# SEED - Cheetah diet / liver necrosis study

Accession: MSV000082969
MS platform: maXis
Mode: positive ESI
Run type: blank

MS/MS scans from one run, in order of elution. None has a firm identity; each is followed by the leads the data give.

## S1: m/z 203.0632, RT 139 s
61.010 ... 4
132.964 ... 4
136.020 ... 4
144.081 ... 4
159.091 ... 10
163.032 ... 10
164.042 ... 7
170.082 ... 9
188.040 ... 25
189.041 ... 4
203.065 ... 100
Ion formula probably C11H11N2S+. The call may need more than this one scan.
Peak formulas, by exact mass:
  61.010 C2H5S+
  144.081 C10H10N+
  163.032 C8H7N2S+
  188.040 C10H8N2S+•
  203.065 precursor
Candidates, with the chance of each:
  1,6-dimethyl-[1,3]thiazolo[3,2-a]benzimidazole, Cc1ccc2c(c1)nc1scc(C)n12 as [M+H]+ 0.20
  1,4-dimethyl-[1,3]thiazolo[3,2-a]benzimidazol-4-ium, Cc1csc2n1c1ccccc1[n+]2C as [M]+ 0.11
  Cc1ccc2nc3scc(C)n3c2c1 as [M+H]+ (in silico) 0.07
  none of these 0.62

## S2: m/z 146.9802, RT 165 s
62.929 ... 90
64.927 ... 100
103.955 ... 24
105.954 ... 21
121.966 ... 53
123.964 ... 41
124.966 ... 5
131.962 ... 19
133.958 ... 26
Likely inorganic or metal-containing ion.

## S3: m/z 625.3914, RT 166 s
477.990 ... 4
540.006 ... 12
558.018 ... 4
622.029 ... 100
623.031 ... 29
Ion formula probably C34H57O10+. The call may need more than this one scan. Some main peaks are unassigned, so the spectrum may be mixed.

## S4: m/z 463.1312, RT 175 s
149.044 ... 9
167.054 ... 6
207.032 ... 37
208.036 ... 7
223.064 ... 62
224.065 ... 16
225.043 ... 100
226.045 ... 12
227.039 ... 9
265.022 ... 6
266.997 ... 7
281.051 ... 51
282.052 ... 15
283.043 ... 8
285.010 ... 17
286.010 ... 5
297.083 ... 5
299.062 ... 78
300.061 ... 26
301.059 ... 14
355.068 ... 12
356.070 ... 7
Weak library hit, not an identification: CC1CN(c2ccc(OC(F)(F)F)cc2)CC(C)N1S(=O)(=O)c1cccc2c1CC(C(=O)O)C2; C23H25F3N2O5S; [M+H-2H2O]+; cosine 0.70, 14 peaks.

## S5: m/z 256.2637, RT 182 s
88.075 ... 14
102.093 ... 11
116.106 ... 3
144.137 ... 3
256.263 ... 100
[M+H]+ of C16H33NO; probably Palmitamide, CCCCCCCCCCCCCCCC(N)=O or a near isomer. Likely class: Fatty Acyls.
Peak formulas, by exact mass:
  88.075 C4H10NO+
  116.106 C6H14NO+
  256.263 precursor
Candidates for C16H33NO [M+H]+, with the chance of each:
  Palmitamide, CCCCCCCCCCCCCCCC(N)=O 0.46
  none of these 0.54

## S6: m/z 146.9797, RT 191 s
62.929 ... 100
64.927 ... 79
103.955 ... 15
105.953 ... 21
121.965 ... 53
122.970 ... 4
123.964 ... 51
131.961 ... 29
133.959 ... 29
Likely inorganic or metal-containing ion.

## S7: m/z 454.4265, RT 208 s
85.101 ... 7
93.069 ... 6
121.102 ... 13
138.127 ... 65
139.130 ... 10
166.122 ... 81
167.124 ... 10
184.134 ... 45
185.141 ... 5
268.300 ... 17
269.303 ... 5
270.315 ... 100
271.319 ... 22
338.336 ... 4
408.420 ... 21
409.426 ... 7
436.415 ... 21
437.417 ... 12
[M+H]+ of C28H55NO3; a weak lead is 10-(octadecylamino)-10-oxodecanoic acid, CCCCCCCCCCCCCCCCCCNC(=O)CCCCCCCCC(=O)O or something close to it. Likely class: Fatty Acyls.
Peak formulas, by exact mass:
  85.101 C6H13+
  121.102 C9H13+
  138.127 C9H16N+
  166.122 C10H16NO+
  184.134 C10H18NO2+
  268.300 C18H38N+
  270.315 C18H40N+
  408.420 C27H54NO+
  436.415 C28H54NO2+
Candidates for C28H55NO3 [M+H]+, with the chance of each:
  10-(octadecylamino)-10-oxodecanoic acid, CCCCCCCCCCCCCCCCCCNC(=O)CCCCCCCCC(=O)O 0.40
  none of these 0.60

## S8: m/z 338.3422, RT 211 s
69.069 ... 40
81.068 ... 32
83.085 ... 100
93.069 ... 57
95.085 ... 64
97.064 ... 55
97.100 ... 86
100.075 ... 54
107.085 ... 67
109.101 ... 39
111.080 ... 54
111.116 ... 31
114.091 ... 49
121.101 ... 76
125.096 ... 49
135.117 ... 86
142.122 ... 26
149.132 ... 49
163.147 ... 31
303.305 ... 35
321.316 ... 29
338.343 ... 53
Ion C22H44NO+, likely [M+H]+ of C22H43NO; structure open. Likely class: Fatty Acyls.
Peak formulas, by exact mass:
  83.085 C6H11+
  93.069 C7H9+
  95.085 C7H11+
  97.100 C7H13+
  100.075 C5H10NO+
  107.085 C8H11+
  109.101 C8H13+
  111.080 C7H11O+
  111.116 C8H15+
  114.091 C6H12NO+
  121.101 C9H13+
  125.096 C8H13O+
  135.117 C10H15+
  142.122 C8H16NO+
  149.132 C11H17+
  303.305 C22H39+
  321.316 C22H41O+
  338.343 precursor

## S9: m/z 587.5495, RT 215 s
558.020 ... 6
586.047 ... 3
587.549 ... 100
The ion is C36H72N2NaO2+. This ion alone may not settle the call.

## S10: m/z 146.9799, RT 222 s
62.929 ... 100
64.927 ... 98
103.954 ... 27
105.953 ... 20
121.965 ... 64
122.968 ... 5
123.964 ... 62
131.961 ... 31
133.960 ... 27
Likely inorganic or metal-containing ion.

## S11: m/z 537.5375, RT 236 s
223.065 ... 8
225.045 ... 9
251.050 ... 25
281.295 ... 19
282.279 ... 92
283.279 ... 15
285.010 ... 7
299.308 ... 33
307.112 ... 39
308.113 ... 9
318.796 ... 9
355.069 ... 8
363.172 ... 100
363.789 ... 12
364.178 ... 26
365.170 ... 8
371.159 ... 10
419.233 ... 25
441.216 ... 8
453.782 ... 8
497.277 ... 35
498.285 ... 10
The ion is C34H69N2O2+. Some main peaks are unassigned, so the spectrum may be mixed.

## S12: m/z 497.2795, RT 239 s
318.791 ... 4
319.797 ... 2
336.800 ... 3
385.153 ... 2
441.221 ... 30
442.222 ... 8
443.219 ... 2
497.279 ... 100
The ion is C28H43NaO4P+. This ion alone may not settle the call.

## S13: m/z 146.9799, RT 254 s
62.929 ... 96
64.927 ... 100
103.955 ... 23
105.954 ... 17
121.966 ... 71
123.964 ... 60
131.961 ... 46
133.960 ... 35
Likely inorganic or metal-containing ion.

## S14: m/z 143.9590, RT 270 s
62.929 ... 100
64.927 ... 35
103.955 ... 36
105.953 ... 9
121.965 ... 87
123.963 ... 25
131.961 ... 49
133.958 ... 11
Likely inorganic or metal-containing ion.

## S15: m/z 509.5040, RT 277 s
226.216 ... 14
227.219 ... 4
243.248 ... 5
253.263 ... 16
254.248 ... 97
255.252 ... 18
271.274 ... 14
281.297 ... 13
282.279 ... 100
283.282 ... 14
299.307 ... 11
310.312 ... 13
[M+H]+ of C32H64N2O2; a weak lead is N-[2-(tetradecanoylamino)ethyl]hexadecanamide, CCCCCCCCCCCCCCCC(=O)NCCNC(=O)CCCCCCCCCCCCC or something close to it. Likely class: Fatty Acyls.
Peak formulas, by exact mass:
  226.216 C14H28NO+
  253.263 C16H33N2+
  254.248 C16H32NO+
  271.274 C16H35N2O+
  282.279 C18H36NO+
  299.307 C18H39N2O+
  310.312 C20H40NO+
Candidates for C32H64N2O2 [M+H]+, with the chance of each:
  N-[2-(tetradecanoylamino)ethyl]hexadecanamide, CCCCCCCCCCCCCCCC(=O)NCCNC(=O)CCCCCCCCCCCCC 0.32
  none of these 0.68
